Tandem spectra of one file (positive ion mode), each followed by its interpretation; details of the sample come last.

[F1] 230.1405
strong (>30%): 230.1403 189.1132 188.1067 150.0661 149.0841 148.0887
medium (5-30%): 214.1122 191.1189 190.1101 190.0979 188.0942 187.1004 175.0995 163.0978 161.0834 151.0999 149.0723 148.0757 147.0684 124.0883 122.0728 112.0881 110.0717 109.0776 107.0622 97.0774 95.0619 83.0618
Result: Ion formula probably C12H16N5+. Another ion of the same compound would help confirm this. Observed at 452 s.

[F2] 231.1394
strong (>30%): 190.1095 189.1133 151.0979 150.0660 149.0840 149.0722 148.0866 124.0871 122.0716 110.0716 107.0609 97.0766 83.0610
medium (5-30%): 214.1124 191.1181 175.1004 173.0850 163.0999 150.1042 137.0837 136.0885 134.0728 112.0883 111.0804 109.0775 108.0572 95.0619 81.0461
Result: Fragments with one fitting formula: 124.0871 C6H10N3+, 111.0804 C7H11O+, 110.0716 C5H8N3+, 97.0766 C5H9N2+, 83.0610 C4H7N2+. Formula: undetermined. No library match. Observed at 451 s.

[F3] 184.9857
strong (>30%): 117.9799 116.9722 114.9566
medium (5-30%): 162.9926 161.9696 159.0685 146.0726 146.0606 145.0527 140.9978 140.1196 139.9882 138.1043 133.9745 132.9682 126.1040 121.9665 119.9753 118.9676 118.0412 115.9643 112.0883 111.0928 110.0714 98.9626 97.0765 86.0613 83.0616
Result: Reads as inorganic or metal-containing ion. Observed at 453 s.

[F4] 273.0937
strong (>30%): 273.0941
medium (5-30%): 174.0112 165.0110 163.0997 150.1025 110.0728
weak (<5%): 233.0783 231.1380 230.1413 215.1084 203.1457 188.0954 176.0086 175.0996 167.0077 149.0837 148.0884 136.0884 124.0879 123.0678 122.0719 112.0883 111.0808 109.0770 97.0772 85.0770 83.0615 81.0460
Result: Fragments with one fitting formula: 111.0808 C7H11O+. Formula: undetermined. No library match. Observed at 455 s.

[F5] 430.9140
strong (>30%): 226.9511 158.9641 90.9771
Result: Probably not a sample metabolite as such: salt cluster ion, C6H6O12Na7+. Observed at 455 s.

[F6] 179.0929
strong (>30%): 137.0821 [C6H9N4+ (loss of C2H2O)]
medium (5-30%): 179.0929 [precursor] 163.0967 162.1024 161.0820 [C8H9N4+ (loss of H2O)] 139.0976 139.0614 [C5H7N4O+ (loss of C3H4)] 138.1024 138.0862 137.1061 136.0869 [C7H10N3+ (loss of HNCO)] 124.0871 [C6H10N3+ (loss of C2HNO)] 122.0715 [C6H8N3+ (loss of C2H3NO)] 121.0762 [C7H9N2+ (loss of CH2N2O)] 120.0561 [C6H6N3+ (loss of C2H5NO)] 116.9722 112.0873 [C5H10N3+ (loss of C3HNO)] 111.0920 [C6H11N2+ (loss of C2N2O)] 110.0716 [C5H8N3+ (loss of C3H3NO)] 109.0763 [C6H9N2+ (loss of C2H2N2O)] 97.0765 [C5H9N2+ (loss of C3H2N2O)] 96.0561 [C4H6N3+ (loss of C4H5NO)] 95.0608 [C5H7N2+ (loss of C3H4N2O)] 81.0453 [C4H5N2+ (loss of C4H6N2O)]
weak (<5%): 139.9876 138.0676 [C6H8N3O+ (loss of C2H3N)] 123.0920 [C7H11N2+ (loss of CN2O)] 83.0609 [C4H7N2+ (loss of C4H4N2O)]
Result: Ion C8H11N4O+, likely [M+H]+ of C8H10N4O; structure open. Observed at 459 s.

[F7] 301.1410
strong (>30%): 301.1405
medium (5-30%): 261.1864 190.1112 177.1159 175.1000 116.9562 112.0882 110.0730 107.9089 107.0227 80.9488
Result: Ion formula probably C16H22NaO4+. Another ion of the same compound would help confirm this. Observed at 452 s.

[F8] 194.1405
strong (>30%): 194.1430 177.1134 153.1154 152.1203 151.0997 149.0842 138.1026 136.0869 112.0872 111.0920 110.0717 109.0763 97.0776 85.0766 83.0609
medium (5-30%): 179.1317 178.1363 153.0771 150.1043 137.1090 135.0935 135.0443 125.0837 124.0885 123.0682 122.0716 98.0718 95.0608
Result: Losses from the precursor: C2H7N to 149.0842. Fragments with one fitting formula: 138.1026 C7H12N3+, 122.0716 C6H8N3+, 112.0872 C5H10N3+, 111.0920 C6H11N2+, 110.0717 C5H8N3+, 109.0763 C6H9N2+, 98.0718 C4H8N3+, 95.0608 C5H7N2+, 85.0766 C4H9N2+, 83.0609 C4H7N2+. Formula: undetermined. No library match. Observed at 457 s.

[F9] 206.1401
strong (>30%): 206.1400 [precursor] 189.1162 179.0954 165.1134 [C8H13N4+ (loss of C2H3N)] 164.1206 164.0953 163.0978 [C8H11N4+ (loss of C2H5N)] 150.1031 [C8H12N3+ (loss of C2H4N2)] 148.0869 [C8H10N3+ (loss of C2H6N2)] 137.0820 [C6H9N4+ (loss of C4H7N)] 133.9746 124.0872 [C6H10N3+ (loss of C4H6N2)] 123.0918 [C7H11N2+ (loss of C3H5N3)] 122.0716 [C6H8N3+ (loss of C4H8N2)] 115.9642 112.0873 [C5H10N3+ (loss of C5H6N2)] 110.0716 [C5H8N3+ (loss of C5H8N2)] 109.0763 [C6H9N2+ (loss of C4H7N3)] 97.0765 [C5H9N2+] 95.0609 [C5H7N2+]
medium (5-30%): 161.0823 [C8H9N4+ (loss of C2H7N)] 149.0841 138.1027 [C7H12N3+ (loss of C3H4N2)] 136.0870 [C7H10N3+ (loss of C3H6N2)] 111.0933 111.0800 98.0718 [C4H8N3+] 83.0609 [C4H7N2+]
Result: Ion formula probably C10H16N5+. Observed at 457 s.

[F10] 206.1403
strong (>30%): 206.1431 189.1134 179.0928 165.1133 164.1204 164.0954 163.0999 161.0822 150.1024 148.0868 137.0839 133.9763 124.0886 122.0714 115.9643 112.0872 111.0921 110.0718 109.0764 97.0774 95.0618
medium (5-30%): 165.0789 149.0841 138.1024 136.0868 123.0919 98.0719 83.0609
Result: Losses from the precursor: NH3 to 189.1134, C2H7N to 161.0822. Fragments with one fitting formula: 123.0919 C7H11N2+, 122.0714 C6H8N3+, 112.0872 C5H10N3+, 111.0921 C6H11N2+, 110.0718 C5H8N3+, 109.0764 C6H9N2+, 98.0719 C4H8N3+, 83.0609 C4H7N2+. Formula: undetermined. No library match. Observed at 451 s.

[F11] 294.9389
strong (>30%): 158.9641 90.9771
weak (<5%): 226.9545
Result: Reads as inorganic or metal-containing ion. Observed at 449 s.

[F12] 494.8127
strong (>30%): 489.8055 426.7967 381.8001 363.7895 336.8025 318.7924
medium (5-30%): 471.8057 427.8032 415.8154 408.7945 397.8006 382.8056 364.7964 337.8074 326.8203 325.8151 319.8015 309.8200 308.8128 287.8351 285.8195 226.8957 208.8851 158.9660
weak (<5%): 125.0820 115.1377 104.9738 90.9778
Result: Reads as inorganic or metal-containing ion. Observed at 454 s.

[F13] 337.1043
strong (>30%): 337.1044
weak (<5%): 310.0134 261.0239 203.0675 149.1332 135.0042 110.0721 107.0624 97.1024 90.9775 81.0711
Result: Ion formula probably C18H18NaO5+. Observed at 456 s.

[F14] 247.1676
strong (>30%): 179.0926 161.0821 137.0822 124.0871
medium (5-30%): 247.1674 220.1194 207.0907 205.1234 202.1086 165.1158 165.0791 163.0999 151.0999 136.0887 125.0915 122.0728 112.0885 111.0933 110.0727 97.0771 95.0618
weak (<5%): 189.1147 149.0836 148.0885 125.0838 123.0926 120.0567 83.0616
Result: The ion at 124.0871 would be the monomer if this is a proton-bound dimer. Fragments with one fitting formula: 137.0822 C6H9N4+, 124.0871 C6H10N3+. Formula: undetermined. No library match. Observed at 450 s.

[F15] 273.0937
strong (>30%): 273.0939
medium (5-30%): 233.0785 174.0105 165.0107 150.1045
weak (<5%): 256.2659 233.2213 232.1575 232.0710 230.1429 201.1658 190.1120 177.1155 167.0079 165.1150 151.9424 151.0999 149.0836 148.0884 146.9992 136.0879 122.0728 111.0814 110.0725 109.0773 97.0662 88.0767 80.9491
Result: Formula: undetermined. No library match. Observed at 449 s.

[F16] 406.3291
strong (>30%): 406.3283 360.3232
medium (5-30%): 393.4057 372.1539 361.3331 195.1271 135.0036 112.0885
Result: Ion formula probably C23H45NNaO3+. A better scan would help confirm this. Observed at 457 s.

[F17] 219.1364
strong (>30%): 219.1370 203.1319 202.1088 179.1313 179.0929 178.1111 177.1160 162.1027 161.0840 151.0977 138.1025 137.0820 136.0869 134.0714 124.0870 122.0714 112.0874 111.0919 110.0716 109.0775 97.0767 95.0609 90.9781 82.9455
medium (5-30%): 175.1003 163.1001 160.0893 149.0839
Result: The ion at 110.0716 would be the monomer if this is a proton-bound dimer. Fragments with one fitting formula: 162.1027 C9H12N3+, 136.0869 C7H10N3+, 134.0714 C7H8N3+, 124.0870 C6H10N3+, 122.0714 C6H8N3+, 112.0874 C5H10N3+, 111.0919 C6H11N2+, 110.0716 C5H8N3+, 97.0767 C5H9N2+. Formula: undetermined. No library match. Observed at 459 s.

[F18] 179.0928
strong (>30%): 137.0821 [C6H9N4+ (loss of C2H2O)]
medium (5-30%): 179.0926 [precursor] 163.0974 162.1023 161.0819 [C8H9N4+ (loss of H2O)] 139.0976 139.0613 [C5H7N4O+ (loss of C3H4)] 138.1024 138.0865 138.0660 [C6H8N3O+ (loss of C2H3N)] 137.1054 136.0869 [C7H10N3+ (loss of HNCO)] 123.0916 [C7H11N2+ (loss of CN2O)] 122.0714 [C6H8N3+ (loss of C2H3NO)] 121.0760 [C7H9N2+ (loss of CH2N2O)] 120.0559 [C6H6N3+ (loss of C2H5NO)] 119.0494 116.9720 112.0872 [C5H10N3+ (loss of C3HNO)] 111.0918 [C6H11N2+ (loss of C2N2O)] 110.0716 [C5H8N3+ (loss of C3H3NO)] 109.0764 [C6H9N2+ (loss of C2H2N2O)] 97.0764 [C5H9N2+ (loss of C3H2N2O)] 96.0559 [C4H6N3+ (loss of C4H5NO)] 95.0608 [C5H7N2+ (loss of C3H4N2O)] 83.0609 [C4H7N2+ (loss of C4H4N2O)] 81.0453 [C4H5N2+ (loss of C4H6N2O)]
weak (<5%): 124.0871 [C6H10N3+ (loss of C2HNO)]
Result: Ion C8H11N4O+, likely [M+H]+ of C8H10N4O; structure open. Observed at 453 s.

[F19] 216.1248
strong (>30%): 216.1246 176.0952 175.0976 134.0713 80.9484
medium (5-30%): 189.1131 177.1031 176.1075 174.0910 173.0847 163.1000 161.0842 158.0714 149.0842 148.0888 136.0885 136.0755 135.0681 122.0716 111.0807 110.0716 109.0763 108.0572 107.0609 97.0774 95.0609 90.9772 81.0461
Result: Ion formula probably C11H14N5+. Another ion of the same compound would help confirm this. Some main peaks are unassigned, so the spectrum may be mixed. Observed at 454 s.

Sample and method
MS platform: Q Exactive
Study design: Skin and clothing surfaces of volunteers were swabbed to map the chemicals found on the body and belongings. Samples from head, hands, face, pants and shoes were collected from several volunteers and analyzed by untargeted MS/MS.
Run type: blank
Dataset: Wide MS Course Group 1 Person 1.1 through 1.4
